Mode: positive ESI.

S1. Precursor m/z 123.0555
78.0331 9 C5H4N+ (loss of CH3NO)
80.0488 100 C5H6N+ (loss of HNCO)
81.0472 5
95.0614 2
96.0451 26 C5H6NO+ (loss of HCN)
121.0379 2
123.0553 96 C6H7N2O+ precursor
Assignment: [M+H]+ of C6H6N2O, probably Nicotinamide, NC(=O)c1cccnc1. Likely class: Pyridines and derivatives. Eluted at 0.9 min.
Possible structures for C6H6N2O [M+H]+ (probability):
  0.89 Nicotinamide, NC(=O)c1cccnc1
  0.11 something else

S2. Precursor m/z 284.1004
81.0699 9 C6H9+
118.9470 9
135.0316 50 C7H5NO2+•
152.0573 100
153.0450 38
155.9855 9
184.0144 9
190.9660 10
204.9416 8
226.0255 9
Assignment: Ion C10H14N5O5+, likely [M+H]+ of C10H13N5O5; structure open. Likely class: Purine nucleosides. Eluted at 0.7 min.
Possible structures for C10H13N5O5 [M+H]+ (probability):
  0.35 Guanosine, Nc1nc2c(ncn2C2OC(CO)C(O)C2O)c(=O)[nH]1
  0.65 something else

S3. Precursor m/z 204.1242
78.0125 11
84.0811 9 C5H10N+
84.9602 10
85.0277 100 C4H5O2+
91.0540 10 C7H7+
93.0017 10
102.9499 10
138.9648 10
184.9758 16
204.1236 22 C9H18NO4+ precursor
Assignment: Composition C9H18NO4+; not identified further. This scan alone may not settle the call. Eluted at 0.6 min.

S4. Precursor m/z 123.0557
78.0325 2
79.0404 3
79.9023 3
80.0483 51 C5H6N+ (loss of HNCO)
81.0539 2
95.0398 3
96.0451 15 C5H6NO+ (loss of HCN)
105.0457 2 C6H5N2+ (loss of H2O)
123.0552 100 C6H7N2O+ precursor
Assignment: [M+H]+ of C6H6N2O, probably Nicotinamide, NC(=O)c1cccnc1. Likely class: Pyridines and derivatives. Eluted at 0.8 min.
Possible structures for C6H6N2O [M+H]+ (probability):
  0.89 Nicotinamide, NC(=O)c1cccnc1
  0.11 something else

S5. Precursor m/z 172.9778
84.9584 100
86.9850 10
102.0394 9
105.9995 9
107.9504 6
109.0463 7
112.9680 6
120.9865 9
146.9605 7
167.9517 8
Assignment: Likely inorganic or metal-containing ion. This scan alone may not settle the call. Eluted at 0.9 min.

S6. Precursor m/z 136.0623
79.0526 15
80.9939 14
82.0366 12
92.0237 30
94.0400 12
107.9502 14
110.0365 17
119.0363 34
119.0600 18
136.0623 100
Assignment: Composition C5H6N5+; not identified further. Eluted at 0.9 min.

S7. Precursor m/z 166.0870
81.0416 9
84.9584 22
86.0941 8
93.0704 9 C7H9+ (piece *Cc1ccccc1)
103.0536 47 C8H7+ (loss of CH5NO2)
105.0712 10
107.0476 9
120.0805 100 C8H10N+ phenylalanine immonium
136.9555 9
138.9897 7
Assignment: [M+H]+ of C9H11NO2, probably Phenylalanine, NC(Cc1ccccc1)C(=O)O. This scan alone may not settle the call. Eluted at 0.6 min.
Possible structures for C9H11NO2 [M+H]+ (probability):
  0.73 Phenylalanine, NC(Cc1ccccc1)C(=O)O
  0.27 something else

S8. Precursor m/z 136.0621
82.0407 4 C3H4N3+ (loss of C2H2N2)
83.0492 4
88.9508 6
94.0399 22 C4H4N3+ (loss of CH2N2)
102.9456 3
110.0360 8
118.9419 4
119.0346 50 C5H3N4+ (loss of NH3)
120.0393 3
136.0616 100 C5H6N5+ precursor
Assignment: Composition C5H6N5+; not identified further. Likely class: Imidazopyrimidines. This scan alone may not settle the call. Eluted at 0.7 min.

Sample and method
Organism: Mus musculus
Instrument: maXis
Preparation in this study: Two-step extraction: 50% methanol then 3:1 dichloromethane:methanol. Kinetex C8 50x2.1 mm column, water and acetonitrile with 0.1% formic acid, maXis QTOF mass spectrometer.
Health: uninfected control
Material: heart tissue
Study: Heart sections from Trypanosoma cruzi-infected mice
